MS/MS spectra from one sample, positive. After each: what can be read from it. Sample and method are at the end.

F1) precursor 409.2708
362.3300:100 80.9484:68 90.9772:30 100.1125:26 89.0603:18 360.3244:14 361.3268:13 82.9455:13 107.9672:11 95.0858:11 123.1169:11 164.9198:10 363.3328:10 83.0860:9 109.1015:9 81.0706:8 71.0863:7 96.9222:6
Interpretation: Fragments with one fitting formula: 109.1015 C8H13+, 100.1125 C6H14N+, 95.0858 C7H11+, 89.0603 C4H9O2+, 83.0860 C6H11+, 81.0706 C6H9+, 71.0863 C5H11+. Commonly read as 89.0603 (polyethylene glycol unit), though other structures fit. Retention 6.3 min.

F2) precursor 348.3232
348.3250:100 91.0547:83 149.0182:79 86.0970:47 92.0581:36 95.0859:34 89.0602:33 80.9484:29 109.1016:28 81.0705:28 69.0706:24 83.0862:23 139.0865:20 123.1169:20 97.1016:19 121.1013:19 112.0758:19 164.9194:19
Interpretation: The ion is C21H43NNaO+. Another ion of the same compound would help confirm this. Retention 6.5 min.

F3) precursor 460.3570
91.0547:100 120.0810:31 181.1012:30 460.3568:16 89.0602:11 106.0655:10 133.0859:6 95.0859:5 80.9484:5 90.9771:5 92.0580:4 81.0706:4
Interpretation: Best ion formula, uncertain: C32H46NO+. Estimated probability 0.78. Retention 6.8 min.
Fragment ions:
  460.3568: precursor
  181.1012: C14H13+
  120.0810: C8H10N+
  106.0655: C7H8N+
  95.0859: C7H11+
  91.0547: C7H7+
  81.0706: C6H9+

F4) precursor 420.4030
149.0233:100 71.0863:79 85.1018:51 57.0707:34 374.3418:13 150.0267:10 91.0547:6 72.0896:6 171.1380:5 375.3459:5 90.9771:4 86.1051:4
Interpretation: Ion C24H54NO4+, likely [M+NH4]+ of C24H50O4; structure open. Estimated probability 0.94. Retention 6.9 min.
Fragment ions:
  171.1380: C10H19O2+
  91.0547: C7H7+
  85.1018: C6H13+
  71.0863: C5H11+
  57.0707: C4H9+
Chance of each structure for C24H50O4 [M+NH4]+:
  2-[2-(2-octadecoxyethoxy)ethoxy]ethanol, CCCCCCCCCCCCCCCCCCOCCOCCOCCO (0.23)
  CC(C)CCCCCCCCCCCCCCCOCCOCCOCCO (in silico) (0.04)
  not listed (0.73)

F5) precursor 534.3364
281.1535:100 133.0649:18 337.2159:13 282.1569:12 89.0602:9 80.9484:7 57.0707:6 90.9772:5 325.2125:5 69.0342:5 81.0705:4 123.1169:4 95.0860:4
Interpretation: Ranked ion formulas (unconfirmed): C27H53NO5PS+ 0.08. Fragments with one fitting formula: 89.0602 C4H9O2+, 57.0707 C4H9+. Retention 7.0 min.

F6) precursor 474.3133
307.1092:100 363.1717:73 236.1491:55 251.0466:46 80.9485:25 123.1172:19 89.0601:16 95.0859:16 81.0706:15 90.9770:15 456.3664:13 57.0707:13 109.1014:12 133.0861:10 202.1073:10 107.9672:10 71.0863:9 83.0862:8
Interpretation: Fragments with one fitting formula: 133.0861 C6H13O3+, 109.1014 C8H13+, 95.0859 C7H11+, 89.0601 C4H9O2+, 83.0862 C6H11+, 81.0706 C6H9+, 71.0863 C5H11+, 57.0707 C4H9+. Commonly read as 89.0601 (polyethylene glycol unit), though other structures fit. Retention 7.3 min.

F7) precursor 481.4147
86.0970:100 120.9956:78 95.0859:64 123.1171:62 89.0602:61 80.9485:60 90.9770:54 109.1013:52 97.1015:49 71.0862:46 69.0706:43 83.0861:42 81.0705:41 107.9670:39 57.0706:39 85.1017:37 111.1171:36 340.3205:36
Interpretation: Fragments with one fitting formula: 111.1171 C8H15+, 109.1013 C8H13+, 97.1015 C7H13+, 95.0859 C7H11+, 89.0602 C4H9O2+, 86.0970 C5H12N+, 85.1017 C6H13+, 83.0861 C6H11+, 81.0705 C6H9+, 71.0862 C5H11+, 69.0706 C5H9+, 57.0706 C4H9+. Commonly read as 89.0602 (polyethylene glycol unit), 86.0970 (leucine or isoleucine immonium), though other structures fit. Retention 7.3 min.

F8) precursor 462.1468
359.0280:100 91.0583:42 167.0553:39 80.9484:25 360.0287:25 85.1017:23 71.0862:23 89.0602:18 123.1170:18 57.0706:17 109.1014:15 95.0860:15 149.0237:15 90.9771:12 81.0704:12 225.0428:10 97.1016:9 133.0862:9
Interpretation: Fragments with one fitting formula: 133.0862 C6H13O3+, 109.1014 C8H13+, 97.1016 C7H13+, 95.0860 C7H11+, 89.0602 C4H9O2+, 85.1017 C6H13+, 81.0704 C6H9+, 71.0862 C5H11+, 57.0706 C4H9+. Commonly read as 89.0602 (polyethylene glycol unit), though other structures fit. Retention 7.5 min.

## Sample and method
Species: Mus musculus
MS platform: Q Exactive Plus
Study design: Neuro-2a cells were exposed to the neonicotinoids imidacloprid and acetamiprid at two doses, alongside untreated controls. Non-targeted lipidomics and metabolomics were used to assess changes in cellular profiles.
Sample metadata: material: cells; strain: Neuro-2a; treatment: acetamiprid
Study: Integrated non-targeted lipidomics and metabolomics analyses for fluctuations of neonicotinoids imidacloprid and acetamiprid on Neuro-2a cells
